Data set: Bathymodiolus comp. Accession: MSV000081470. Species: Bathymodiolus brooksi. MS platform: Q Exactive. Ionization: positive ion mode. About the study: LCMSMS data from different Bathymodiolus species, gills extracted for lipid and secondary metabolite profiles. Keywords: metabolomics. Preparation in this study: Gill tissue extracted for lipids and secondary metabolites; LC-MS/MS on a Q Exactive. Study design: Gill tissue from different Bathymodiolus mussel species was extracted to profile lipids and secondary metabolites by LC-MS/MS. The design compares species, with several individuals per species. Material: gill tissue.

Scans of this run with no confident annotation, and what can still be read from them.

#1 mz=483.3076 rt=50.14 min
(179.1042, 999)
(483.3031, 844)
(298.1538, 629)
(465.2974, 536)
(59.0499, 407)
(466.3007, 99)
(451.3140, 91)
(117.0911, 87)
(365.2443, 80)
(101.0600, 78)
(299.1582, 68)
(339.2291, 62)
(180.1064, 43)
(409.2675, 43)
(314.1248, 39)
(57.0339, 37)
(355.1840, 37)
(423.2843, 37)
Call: Small ions: 117.0911 C6H13O2+, 101.0600 C5H9O2+.

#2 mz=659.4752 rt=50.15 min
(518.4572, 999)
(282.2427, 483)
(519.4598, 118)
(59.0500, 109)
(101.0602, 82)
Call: Likely the lipid PE-Cer 33:3;O3 (C35H67N2O7P, [M+H]+). Estimated probability 0.74.
Annotated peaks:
59.0500: C3H7O+
101.0602: C5H9O2+
282.2427: C17H32NO2+
518.4572: C33H60NO3+

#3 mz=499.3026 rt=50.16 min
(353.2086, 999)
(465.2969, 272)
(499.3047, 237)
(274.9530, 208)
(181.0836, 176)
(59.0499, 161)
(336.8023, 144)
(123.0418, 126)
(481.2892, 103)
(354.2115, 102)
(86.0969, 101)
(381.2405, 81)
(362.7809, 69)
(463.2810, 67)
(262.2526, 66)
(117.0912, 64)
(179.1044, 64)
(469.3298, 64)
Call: Small ions: 117.0912 C6H13O2+, 86.0969 C5H12N+.

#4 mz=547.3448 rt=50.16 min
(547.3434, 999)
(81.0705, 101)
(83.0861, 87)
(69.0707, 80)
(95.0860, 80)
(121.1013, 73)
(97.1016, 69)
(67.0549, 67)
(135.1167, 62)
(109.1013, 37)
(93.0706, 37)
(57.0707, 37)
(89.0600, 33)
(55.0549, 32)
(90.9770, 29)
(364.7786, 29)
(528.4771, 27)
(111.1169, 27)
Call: Small ions: 121.1013 C9H13+, 111.1169 C8H15+, 109.1013 C8H13+, 97.1016 C7H13+, 95.0860 C7H11+, 93.0706 C7H9+, 89.0600 C4H9O2+, 83.0861 C6H11+, 81.0705 C6H9+, 67.0549 C5H7+, 55.0549 C4H7+.

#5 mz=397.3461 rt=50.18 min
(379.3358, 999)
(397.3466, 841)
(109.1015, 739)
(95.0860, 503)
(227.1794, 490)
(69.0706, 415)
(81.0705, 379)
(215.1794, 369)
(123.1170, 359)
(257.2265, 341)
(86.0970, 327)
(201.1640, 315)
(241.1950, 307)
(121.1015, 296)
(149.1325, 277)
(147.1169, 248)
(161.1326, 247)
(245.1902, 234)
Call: Losses from the precursor: H2O to 379.3358. Small ions: 161.1326 C12H17+, 149.1325 C11H17+, 147.1169 C11H15+, 123.1170 C9H15+, 121.1015 C9H13+, 109.1015 C8H13+, 95.0860 C7H11+, 86.0970 C5H12N+, 81.0705 C6H9+, 69.0706 C5H9+.

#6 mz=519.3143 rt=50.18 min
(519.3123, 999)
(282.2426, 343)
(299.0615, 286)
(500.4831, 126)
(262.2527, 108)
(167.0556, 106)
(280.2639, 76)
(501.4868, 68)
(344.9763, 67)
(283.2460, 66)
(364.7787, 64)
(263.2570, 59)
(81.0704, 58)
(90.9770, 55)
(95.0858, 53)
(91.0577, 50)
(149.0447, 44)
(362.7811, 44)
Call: Reads as siloxane background ion. A better scan would help confirm this. Estimated probability 0.93.

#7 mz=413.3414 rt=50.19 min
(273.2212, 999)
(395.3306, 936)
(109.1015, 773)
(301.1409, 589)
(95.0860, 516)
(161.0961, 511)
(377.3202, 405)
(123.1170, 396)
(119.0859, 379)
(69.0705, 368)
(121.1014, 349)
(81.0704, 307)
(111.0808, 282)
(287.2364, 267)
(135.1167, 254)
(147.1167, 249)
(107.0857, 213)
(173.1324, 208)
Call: Likely formula C28H44O2 ([M+H]+, ion C28H45O2+). Estimated probability 0.87.
Annotated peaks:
69.0705: C5H9+
81.0704: C6H9+
95.0860: C7H11+
107.0857: C8H11+
109.1015: C8H13+
111.0808: C7H11O+
119.0859: C9H11+
121.1014: C9H13+
123.1170: C9H15+
135.1167: C10H15+
147.1167: C11H15+
161.0961: C11H13O+
173.1324: C13H17+
Structure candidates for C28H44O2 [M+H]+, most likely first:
1alpha-hydroxyvitamin D2, C=C1C(=CC=C2CCCC3(C)C2CCC3C(C)C=CC(C)C(C)C)CC(O)CC1O, p=0.09
25-hydroxyvitamin D2, C=C1CCC(O)CC1=CC=C1CCCC2(C)C1CCC2C(C)C=CC(C)C(C)(C)O, p=0.08
CC1C(O)CCC2(C)C1CCC1(C)C3CCC4(C)CCC(C)(C)CC4C3=CC(=O)C12, p=0.05
C=C1CC(=C)C(O)CC1=CC=C1CCCC2(C)C1CCC2C(C)CCCC(C)(C)O, p=0.04
none of these, p=0.74

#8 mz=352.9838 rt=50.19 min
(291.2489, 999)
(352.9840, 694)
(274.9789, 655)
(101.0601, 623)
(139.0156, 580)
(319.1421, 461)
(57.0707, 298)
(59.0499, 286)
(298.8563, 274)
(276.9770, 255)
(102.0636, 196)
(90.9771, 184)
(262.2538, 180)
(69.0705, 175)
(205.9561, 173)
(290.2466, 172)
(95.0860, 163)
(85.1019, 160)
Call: Small ions: 101.0601 C5H9O2+, 95.0860 C7H11+, 85.1019 C6H13+, 69.0705 C5H9+.

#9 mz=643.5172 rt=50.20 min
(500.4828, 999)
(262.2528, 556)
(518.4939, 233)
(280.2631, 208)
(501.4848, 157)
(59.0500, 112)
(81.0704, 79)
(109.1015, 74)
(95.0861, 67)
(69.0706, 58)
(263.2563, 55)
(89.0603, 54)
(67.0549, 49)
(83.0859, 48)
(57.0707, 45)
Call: Tentatively CCCCCCCCCC=CCCC=CC(O)C(COP(=O)(O)CCN)NC(=O)CCCCCCCCCCCCCCC or a related isomer (C36H71N2O5P, [M+H]+). Estimated probability 0.52.
Annotated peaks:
57.0707: C4H9+
59.0500: C3H7O+
67.0549: C5H7+
69.0706: C5H9+
81.0704: C6H9+
83.0859: C6H11+
95.0861: C7H11+
109.1015: C8H13+
262.2528: C18H32N+
500.4828: C34H62NO+
518.4939: C34H64NO2+
Structure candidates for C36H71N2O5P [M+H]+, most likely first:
CCCCCCCCCC=CCCC=CC(O)C(COP(=O)(O)CCN)NC(=O)CCCCCCCCCCCCCCC, p=0.38
none of these, p=0.62

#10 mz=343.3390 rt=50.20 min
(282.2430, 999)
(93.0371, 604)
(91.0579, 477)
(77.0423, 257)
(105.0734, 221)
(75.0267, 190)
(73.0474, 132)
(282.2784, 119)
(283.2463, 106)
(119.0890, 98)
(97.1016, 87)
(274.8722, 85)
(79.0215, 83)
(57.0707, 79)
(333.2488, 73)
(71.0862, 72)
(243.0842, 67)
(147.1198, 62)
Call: Small ions: 97.1016 C7H13+, 71.0862 C5H11+.

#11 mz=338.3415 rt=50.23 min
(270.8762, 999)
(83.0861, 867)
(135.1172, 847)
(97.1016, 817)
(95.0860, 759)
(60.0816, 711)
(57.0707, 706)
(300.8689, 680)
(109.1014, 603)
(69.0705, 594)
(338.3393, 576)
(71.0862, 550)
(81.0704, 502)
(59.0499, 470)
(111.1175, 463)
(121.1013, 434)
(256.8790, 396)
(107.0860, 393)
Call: Small ions: 135.1172 C10H15+, 121.1013 C9H13+, 111.1175 C8H15+, 109.1014 C8H13+, 107.0860 C8H11+, 97.1016 C7H13+, 95.0860 C7H11+, 83.0861 C6H11+, 81.0704 C6H9+, 71.0862 C5H11+, 69.0705 C5H9+.

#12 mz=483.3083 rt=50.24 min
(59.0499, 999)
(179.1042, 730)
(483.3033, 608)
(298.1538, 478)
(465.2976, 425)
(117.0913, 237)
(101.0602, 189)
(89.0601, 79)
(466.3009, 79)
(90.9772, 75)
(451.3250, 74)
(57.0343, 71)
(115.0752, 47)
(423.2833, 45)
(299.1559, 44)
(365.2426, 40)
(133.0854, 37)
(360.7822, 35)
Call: Small ions: 117.0913 C6H13O2+, 101.0602 C5H9O2+, 89.0601 C4H9O2+.

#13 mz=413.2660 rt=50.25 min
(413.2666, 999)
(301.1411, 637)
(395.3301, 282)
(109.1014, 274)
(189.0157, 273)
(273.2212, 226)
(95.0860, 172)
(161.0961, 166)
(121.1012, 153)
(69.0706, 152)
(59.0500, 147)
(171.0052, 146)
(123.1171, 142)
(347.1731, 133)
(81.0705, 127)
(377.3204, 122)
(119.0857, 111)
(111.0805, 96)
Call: Tentative composition C24H38NaO4+. Estimated probability 0.86.
Annotated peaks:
59.0500: C3H7O+
69.0706: C5H9+
81.0705: C6H9+
95.0860: C7H11+
109.1014: C8H13+
111.0805: C7H11O+
119.0857: C9H11+
121.1012: C9H13+
123.1171: C9H15+
161.0961: C11H13O+
189.0157: C8H6NaO4+
273.2212: C19H29O+
301.1411: C16H22NaO4+
413.2666: C24H38NaO4+ (precursor)
Structure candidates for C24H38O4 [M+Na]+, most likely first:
Diisooctyl phthalate, CC(C)CCCCCOC(=O)c1ccccc1C(=O)OCCCCCC(C)C, p=0.10
none of these, p=0.90

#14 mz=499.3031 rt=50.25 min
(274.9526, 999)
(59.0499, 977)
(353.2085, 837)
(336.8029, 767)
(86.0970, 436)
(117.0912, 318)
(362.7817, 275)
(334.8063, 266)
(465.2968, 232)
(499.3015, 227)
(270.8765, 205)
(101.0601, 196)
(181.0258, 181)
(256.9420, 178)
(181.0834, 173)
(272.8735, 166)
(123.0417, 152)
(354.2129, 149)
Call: Small ions: 117.0912 C6H13O2+, 101.0601 C5H9O2+, 86.0970 C5H12N+.

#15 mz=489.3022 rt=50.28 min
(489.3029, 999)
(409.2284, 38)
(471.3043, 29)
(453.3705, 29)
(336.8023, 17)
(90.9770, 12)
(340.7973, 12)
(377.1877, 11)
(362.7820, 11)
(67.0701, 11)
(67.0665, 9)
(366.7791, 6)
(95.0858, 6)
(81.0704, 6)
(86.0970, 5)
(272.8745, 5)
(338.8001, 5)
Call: Small ions: 95.0858 C7H11+, 86.0970 C5H12N+, 81.0704 C6H9+.

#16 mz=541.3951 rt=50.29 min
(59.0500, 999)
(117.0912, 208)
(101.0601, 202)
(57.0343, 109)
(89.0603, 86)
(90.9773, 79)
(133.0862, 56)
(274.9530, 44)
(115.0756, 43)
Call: [M+H]+ of C27H56O10; best candidate, uncertain: PPG (9), CC(O)COC(C)COC(C)COC(C)COC(C)COC(C)COC(C)COC(C)COC(C)CO. Estimated probability 0.63.
Annotated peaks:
57.0343: C3H5O+
59.0500: C3H7O+
89.0603: C4H9O2+
101.0601: C5H9O2+
115.0756: C6H11O2+
117.0912: C6H13O2+
133.0862: C6H13O3+
Structure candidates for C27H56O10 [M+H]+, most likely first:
PPG (9), CC(O)COC(C)COC(C)COC(C)COC(C)COC(C)COC(C)COC(C)COC(C)CO, p=0.63
none of these, p=0.37

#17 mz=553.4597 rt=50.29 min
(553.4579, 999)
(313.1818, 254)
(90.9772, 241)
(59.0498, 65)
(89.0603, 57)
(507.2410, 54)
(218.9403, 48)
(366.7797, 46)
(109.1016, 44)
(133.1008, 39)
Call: Small ions: 109.1016 C8H13+, 89.0603 C4H9O2+, 59.0498 C3H7O+.

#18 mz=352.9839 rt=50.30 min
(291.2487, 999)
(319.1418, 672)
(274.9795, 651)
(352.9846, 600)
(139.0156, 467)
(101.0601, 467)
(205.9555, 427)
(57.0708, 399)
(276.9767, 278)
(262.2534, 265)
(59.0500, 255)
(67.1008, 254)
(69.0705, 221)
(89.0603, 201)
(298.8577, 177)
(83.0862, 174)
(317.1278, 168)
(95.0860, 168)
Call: Small ions: 101.0601 C5H9O2+, 95.0860 C7H11+, 89.0603 C4H9O2+, 83.0862 C6H11+, 69.0705 C5H9+.

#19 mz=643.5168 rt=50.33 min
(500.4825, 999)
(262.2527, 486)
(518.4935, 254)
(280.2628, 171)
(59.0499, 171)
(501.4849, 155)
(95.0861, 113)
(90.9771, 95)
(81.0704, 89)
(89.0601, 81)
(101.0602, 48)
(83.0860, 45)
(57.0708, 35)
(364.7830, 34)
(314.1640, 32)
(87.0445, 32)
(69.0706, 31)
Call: Composition C36H72N2O5P+; not identified further.

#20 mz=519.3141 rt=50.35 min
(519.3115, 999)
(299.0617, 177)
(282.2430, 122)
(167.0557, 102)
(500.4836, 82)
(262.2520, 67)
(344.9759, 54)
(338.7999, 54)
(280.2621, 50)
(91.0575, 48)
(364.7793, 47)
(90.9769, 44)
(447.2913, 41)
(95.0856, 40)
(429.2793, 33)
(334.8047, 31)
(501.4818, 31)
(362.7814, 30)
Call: Reads as siloxane background ion. A better scan would help confirm this. Estimated probability 0.93.

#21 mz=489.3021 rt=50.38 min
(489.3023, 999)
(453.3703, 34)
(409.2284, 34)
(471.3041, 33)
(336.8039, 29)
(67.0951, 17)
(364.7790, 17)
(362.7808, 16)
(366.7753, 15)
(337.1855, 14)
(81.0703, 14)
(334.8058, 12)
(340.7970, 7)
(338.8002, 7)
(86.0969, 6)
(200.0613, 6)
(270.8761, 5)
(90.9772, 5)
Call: Small ions: 86.0969 C5H12N+, 81.0703 C6H9+.

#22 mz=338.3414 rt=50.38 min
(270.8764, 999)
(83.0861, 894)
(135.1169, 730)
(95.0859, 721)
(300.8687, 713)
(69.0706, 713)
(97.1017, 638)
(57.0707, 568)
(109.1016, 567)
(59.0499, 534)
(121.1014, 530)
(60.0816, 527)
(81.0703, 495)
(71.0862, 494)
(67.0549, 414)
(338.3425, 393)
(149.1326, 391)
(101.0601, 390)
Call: Composition C22H44NO+; not identified further. Estimated probability 1.00.
Annotated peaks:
57.0707: C4H9+
59.0499: C3H7O+
67.0549: C5H7+
69.0706: C5H9+
71.0862: C5H11+
81.0703: C6H9+
83.0861: C6H11+
95.0859: C7H11+
97.1017: C7H13+
109.1016: C8H13+
121.1014: C9H13+
135.1169: C10H15+
149.1326: C11H17+
338.3425: C22H44NO+ (precursor)

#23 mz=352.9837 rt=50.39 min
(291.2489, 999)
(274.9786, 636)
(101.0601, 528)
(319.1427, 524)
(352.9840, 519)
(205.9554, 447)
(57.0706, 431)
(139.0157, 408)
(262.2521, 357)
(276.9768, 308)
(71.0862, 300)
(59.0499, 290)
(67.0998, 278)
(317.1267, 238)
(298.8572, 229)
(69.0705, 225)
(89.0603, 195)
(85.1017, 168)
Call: Small ions: 101.0601 C5H9O2+, 89.0603 C4H9O2+, 85.1017 C6H13+, 71.0862 C5H11+, 69.0705 C5H9+.

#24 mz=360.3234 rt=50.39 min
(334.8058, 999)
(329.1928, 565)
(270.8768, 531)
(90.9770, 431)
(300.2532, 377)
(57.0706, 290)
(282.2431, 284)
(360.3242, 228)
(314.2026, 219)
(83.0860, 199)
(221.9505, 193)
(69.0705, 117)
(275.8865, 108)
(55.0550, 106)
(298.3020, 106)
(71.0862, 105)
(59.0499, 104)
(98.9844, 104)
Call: Composition C22H43NNaO+; not identified further. Another ion of the same compound would help confirm this.

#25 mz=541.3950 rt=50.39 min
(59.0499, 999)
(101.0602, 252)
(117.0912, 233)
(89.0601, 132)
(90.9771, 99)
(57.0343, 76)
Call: [M+H]+ of C27H56O10; best candidate, uncertain: PPG (9), CC(O)COC(C)COC(C)COC(C)COC(C)COC(C)COC(C)COC(C)COC(C)CO. Likely class: Organooxygen compounds. Estimated probability 0.62.
Annotated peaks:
57.0343: C3H5O+
59.0499: C3H7O+
89.0601: C4H9O2+
101.0602: C5H9O2+
117.0912: C6H13O2+
Structure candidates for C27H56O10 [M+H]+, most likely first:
PPG (9), CC(O)COC(C)COC(C)COC(C)COC(C)COC(C)COC(C)COC(C)COC(C)CO, p=0.62
none of these, p=0.38
